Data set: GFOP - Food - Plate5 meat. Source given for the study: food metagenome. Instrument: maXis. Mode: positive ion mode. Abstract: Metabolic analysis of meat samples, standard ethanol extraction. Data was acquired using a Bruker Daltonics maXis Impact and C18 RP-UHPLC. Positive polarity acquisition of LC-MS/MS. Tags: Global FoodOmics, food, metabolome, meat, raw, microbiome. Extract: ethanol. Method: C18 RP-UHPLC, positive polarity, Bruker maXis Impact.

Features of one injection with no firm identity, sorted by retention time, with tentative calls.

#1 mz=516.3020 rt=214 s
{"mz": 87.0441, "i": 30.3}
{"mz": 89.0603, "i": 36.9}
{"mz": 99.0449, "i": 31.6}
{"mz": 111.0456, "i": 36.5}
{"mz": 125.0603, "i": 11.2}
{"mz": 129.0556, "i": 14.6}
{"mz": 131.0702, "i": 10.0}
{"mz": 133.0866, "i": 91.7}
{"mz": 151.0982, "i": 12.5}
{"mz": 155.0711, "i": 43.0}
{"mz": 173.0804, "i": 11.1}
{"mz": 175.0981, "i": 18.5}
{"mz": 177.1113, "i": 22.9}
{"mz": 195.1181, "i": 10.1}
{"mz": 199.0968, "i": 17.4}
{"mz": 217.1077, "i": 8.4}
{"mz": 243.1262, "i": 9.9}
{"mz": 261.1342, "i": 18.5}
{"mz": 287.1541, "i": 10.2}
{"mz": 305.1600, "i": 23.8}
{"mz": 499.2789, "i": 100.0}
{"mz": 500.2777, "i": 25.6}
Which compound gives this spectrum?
Likely formula C22H42O12 ([M+NH4]+, ion C22H46NO12+).
Fragment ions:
  87.0441: C4H7O2+
  89.0603: C4H9O2+
  99.0449: C5H7O2+
  125.0603: C7H9O2+
  129.0556: C6H9O3+
  131.0702: C6H11O3+
  155.0711: C8H11O3+
  173.0804: C8H13O4+
  177.1113: C8H17O4+
  199.0968: C10H15O4+
  217.1077: C10H17O5+
  261.1342: C12H21O6+
Ranked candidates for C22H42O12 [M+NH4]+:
  OCCOCCOCCOCCOC1COC2C(OCCOCCOCCOCCO)COC12, p=46%
  O=C(CCCCC(=O)OCCOCCOCCOCCO)OCCOCCOCCOCCO, p=7%
  other, p=47%

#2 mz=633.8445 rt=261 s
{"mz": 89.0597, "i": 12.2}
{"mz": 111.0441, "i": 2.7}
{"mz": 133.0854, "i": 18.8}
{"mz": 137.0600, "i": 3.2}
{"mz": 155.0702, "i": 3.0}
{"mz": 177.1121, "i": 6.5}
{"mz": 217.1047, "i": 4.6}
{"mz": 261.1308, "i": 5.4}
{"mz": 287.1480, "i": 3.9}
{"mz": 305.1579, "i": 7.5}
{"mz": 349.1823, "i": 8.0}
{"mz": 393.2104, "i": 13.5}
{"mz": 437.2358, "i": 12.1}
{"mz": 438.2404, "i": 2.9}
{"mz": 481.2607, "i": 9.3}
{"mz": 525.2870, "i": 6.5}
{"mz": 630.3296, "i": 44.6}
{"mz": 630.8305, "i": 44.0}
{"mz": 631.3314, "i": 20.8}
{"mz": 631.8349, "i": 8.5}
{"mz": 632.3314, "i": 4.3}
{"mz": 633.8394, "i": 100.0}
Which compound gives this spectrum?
Low-mass fragments fit 155.0702 C8H11O3+, 111.0441 C6H7O2+, 89.0597 C4H9O2+. Often a marker: 89.0597 (polyethylene glycol unit); isomers are possible.

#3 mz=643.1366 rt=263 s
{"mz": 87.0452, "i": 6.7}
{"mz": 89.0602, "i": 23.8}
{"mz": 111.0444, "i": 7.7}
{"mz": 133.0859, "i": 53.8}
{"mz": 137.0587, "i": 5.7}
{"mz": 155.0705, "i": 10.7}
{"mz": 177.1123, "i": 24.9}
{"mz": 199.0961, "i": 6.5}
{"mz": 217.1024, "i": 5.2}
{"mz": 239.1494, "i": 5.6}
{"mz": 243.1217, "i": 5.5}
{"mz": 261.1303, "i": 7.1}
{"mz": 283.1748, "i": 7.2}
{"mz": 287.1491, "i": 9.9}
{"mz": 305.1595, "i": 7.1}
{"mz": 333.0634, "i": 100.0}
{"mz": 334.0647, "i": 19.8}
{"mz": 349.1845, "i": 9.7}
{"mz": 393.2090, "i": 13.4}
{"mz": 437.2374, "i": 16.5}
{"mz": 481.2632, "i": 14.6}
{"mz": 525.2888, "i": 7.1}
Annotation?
Likely Sulfadimethoxine, COc1cc(NS(=O)(=O)c2ccc(N)cc2)nc(OC)n1 (C12H14N4O4S, [2M+Na]+). This ion alone may not settle the call.
Fragment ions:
  89.0602: C4H9O2+
  111.0444: C6H7O2+
  177.1123: C8H17O4+

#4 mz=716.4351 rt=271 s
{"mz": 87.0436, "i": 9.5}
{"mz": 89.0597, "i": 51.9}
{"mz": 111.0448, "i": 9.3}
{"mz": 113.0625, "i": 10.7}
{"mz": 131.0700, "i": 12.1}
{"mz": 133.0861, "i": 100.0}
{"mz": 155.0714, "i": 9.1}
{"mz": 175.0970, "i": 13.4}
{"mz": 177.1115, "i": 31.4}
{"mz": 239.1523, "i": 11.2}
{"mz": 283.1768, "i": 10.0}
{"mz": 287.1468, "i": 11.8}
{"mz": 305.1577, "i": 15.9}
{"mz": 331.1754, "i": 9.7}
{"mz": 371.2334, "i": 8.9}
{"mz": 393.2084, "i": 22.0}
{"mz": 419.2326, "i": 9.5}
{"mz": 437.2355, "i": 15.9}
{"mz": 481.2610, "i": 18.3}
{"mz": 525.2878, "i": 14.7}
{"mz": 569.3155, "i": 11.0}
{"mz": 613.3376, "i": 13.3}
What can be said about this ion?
Low-mass fragments fit 111.0448 C6H7O2+, 89.0597 C4H9O2+, 87.0436 C4H7O2+. Often a marker: 89.0597 (polyethylene glycol unit); isomers are possible.

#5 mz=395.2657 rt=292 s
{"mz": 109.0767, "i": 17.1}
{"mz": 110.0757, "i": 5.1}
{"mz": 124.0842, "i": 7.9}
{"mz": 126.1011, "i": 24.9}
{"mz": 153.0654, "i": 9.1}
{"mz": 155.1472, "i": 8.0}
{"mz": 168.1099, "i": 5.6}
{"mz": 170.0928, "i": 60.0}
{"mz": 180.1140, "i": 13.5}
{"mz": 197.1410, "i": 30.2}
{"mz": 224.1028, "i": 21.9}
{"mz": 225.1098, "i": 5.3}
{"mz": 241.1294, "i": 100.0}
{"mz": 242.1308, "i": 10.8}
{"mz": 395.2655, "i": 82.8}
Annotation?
Tentatively CCCCCCCCCC(=O)NCCC(=O)NC(Cc1cncn1C)C(=O)O (C20H34N4O4, [M+H]+). Likely class: Carboxylic acids and derivatives.
Fragment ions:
  109.0767: C6H9N2+
  153.0654: C7H9N2O2+
  170.0928: C7H12N3O2+
  180.1140: C9H14N3O+
  224.1028: C10H14N3O3+
  241.1294: C10H17N4O3+
  395.2655: C20H35N4O4+ precursor
Ranked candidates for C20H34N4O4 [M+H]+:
  CCCCCCCCCC(=O)NCCC(=O)NC(Cc1cncn1C)C(=O)O, p=63%
  other, p=37%

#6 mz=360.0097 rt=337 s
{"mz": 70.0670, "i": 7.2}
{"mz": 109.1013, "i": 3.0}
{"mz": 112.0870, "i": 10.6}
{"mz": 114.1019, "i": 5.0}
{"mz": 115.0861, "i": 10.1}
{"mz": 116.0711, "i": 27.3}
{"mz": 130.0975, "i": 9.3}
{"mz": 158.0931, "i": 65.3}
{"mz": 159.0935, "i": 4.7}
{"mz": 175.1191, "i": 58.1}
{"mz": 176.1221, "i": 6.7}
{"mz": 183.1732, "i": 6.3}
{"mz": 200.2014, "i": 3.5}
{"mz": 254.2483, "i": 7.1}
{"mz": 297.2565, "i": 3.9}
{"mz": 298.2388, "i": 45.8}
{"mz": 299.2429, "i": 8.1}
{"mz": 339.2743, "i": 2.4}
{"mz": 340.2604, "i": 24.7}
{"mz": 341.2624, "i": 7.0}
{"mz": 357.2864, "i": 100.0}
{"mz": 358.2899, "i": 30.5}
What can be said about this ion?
Low-mass fragments fit 130.0975 C5H12N3O+, 116.0711 C5H10NO2+, 115.0861 C5H11N2O+, 112.0870 C5H10N3+.

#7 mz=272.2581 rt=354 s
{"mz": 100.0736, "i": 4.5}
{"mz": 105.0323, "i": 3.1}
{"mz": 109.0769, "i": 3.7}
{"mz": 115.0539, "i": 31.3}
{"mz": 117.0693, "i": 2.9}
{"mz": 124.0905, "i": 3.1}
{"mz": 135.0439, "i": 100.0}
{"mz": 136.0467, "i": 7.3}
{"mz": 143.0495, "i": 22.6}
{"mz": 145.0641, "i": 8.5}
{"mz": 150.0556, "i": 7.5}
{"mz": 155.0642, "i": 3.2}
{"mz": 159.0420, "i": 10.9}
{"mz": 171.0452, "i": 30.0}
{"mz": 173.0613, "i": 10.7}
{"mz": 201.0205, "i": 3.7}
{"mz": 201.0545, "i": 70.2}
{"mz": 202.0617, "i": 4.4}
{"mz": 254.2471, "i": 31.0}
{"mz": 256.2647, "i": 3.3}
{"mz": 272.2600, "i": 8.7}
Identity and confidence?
Mass differences fit H2O to 254.2471.

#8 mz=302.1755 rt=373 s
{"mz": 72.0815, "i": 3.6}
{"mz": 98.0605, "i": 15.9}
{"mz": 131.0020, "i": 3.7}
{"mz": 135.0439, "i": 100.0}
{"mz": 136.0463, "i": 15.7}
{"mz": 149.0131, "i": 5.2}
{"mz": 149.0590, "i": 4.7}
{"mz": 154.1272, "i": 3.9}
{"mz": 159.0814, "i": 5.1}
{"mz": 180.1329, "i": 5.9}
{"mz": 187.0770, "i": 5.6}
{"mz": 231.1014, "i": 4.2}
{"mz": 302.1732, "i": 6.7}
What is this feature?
Tentatively Piperamide-C7:1, O=C(CCCCC=Cc1ccc2c(c1)OCO2)N1CCCC1 (C18H23NO3, [M+H]+).
Fragment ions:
  98.0605: C5H8NO+
  135.0439: C8H7O2+
  149.0590: C9H9O2+
  159.0814: C11H11O+
  231.1014: C14H15O3+
  302.1732: C18H24NO3+ precursor
Ranked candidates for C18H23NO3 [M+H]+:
  Piperamide-C7:1, O=C(CCCCC=Cc1ccc2c(c1)OCO2)N1CCCC1, p=59%
  CC(=CCC(=O)N1CCCC1)CCc1ccc2c(c1)OCO2 (in silico), p=3%
  other, p=38%

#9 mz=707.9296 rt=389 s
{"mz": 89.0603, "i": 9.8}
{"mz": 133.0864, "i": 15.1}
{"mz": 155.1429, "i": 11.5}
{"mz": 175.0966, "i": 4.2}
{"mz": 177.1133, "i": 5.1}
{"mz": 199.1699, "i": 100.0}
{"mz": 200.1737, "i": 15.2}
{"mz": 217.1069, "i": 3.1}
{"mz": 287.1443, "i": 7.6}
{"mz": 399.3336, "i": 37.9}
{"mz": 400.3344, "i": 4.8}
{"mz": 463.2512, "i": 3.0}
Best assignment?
Low-mass fragments fit 89.0603 C4H9O2+.

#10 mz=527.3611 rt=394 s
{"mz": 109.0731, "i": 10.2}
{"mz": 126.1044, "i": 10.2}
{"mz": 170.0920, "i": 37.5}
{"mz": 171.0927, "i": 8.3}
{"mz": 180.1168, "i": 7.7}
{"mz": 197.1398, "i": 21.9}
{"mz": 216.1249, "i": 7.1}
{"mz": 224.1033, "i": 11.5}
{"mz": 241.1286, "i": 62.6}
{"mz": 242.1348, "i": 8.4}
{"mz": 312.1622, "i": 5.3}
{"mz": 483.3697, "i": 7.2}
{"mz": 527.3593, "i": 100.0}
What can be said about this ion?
Likely formula C30H46N4O4 ([M+H]+, ion C30H47N4O4+). Likely class: Peptidomimetics.
Fragment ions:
  170.0920: C7H12N3O2+
  197.1398: C9H17N4O+
  224.1033: C10H14N3O3+
  483.3697: C29H47N4O2+
  527.3593: C30H47N4O4+ precursor
Ranked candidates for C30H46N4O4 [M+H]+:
  CCCCCC=CCC=CCC=CCC=CCCCC(=O)NCCC(=O)NC(Cc1cncn1C)C(=O)O (in silico), p=19%
  other, p=81%

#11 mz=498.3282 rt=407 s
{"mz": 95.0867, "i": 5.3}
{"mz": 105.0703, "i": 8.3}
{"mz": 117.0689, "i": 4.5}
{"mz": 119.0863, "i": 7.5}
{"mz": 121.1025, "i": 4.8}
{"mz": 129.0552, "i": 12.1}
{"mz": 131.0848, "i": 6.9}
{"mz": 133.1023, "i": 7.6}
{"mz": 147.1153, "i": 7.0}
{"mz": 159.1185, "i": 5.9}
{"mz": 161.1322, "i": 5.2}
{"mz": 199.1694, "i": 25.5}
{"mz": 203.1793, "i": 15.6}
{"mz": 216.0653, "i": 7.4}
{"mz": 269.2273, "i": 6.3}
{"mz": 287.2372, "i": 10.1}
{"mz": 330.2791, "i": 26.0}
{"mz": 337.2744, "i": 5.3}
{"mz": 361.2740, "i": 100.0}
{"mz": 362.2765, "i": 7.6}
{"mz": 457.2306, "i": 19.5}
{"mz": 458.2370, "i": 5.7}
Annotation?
Low-mass fragments fit 161.1322 C12H17+, 129.0552 C6H9O3+, 119.0863 C9H11+, 105.0703 C8H9+.

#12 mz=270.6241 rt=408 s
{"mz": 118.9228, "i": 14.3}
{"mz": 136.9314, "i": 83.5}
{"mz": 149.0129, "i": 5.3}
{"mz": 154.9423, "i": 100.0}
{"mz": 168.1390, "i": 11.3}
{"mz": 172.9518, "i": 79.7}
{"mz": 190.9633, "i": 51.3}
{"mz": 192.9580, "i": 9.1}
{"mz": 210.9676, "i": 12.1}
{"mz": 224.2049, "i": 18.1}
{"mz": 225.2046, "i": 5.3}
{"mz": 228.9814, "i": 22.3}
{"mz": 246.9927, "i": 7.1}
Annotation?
Likely inorganic or metal-containing ion.

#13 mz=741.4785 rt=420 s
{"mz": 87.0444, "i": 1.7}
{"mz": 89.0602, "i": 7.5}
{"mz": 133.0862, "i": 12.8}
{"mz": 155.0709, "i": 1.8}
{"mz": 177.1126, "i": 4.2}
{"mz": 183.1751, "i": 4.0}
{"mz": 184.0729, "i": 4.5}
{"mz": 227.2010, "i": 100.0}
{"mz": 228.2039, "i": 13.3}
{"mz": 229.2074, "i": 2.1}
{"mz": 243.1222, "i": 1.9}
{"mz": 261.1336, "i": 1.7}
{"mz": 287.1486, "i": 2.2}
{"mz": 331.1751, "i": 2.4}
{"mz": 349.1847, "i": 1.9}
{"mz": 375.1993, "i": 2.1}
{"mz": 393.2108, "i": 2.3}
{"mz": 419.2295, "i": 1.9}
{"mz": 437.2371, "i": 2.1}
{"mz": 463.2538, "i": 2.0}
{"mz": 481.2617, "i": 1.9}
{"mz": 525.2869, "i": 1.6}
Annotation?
Tentative formulas, best first: C40H69O12+ 0.64. Top candidate: [M+H]+ of C40H68O12. Assuming C40H69O12+: peaks explained: 227.2010 C14H27O2+, 177.1126 C8H17O4+, 89.0602 C4H9O2+.

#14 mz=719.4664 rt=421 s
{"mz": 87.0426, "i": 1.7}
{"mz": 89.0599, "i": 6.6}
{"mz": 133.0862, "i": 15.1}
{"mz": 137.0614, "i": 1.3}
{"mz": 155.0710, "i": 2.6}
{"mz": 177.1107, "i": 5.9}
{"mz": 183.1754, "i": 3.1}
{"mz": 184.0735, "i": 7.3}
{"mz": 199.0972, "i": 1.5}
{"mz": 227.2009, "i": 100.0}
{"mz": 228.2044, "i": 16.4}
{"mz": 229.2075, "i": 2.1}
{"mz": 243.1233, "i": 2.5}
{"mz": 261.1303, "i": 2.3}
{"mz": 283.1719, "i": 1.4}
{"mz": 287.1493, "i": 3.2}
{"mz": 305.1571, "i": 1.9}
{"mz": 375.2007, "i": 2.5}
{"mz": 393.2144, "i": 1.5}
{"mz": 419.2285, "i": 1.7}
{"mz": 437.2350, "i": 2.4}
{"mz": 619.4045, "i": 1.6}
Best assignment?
Low-mass fragments fit 89.0599 C4H9O2+.

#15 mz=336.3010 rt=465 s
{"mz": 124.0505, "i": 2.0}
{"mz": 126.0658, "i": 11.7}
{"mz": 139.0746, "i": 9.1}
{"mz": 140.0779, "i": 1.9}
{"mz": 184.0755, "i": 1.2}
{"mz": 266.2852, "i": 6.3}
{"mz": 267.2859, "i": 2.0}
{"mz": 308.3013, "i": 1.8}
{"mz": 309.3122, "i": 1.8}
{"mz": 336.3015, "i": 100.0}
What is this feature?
Likely formula C20H37N3O ([M+H]+, ion C20H38N3O+).
Fragment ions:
  124.0505: C5H6N3O+
  126.0658: C5H8N3O+
  139.0746: C6H9N3O+•
  266.2852: C18H36N+
  336.3015: C20H38N3O+ precursor
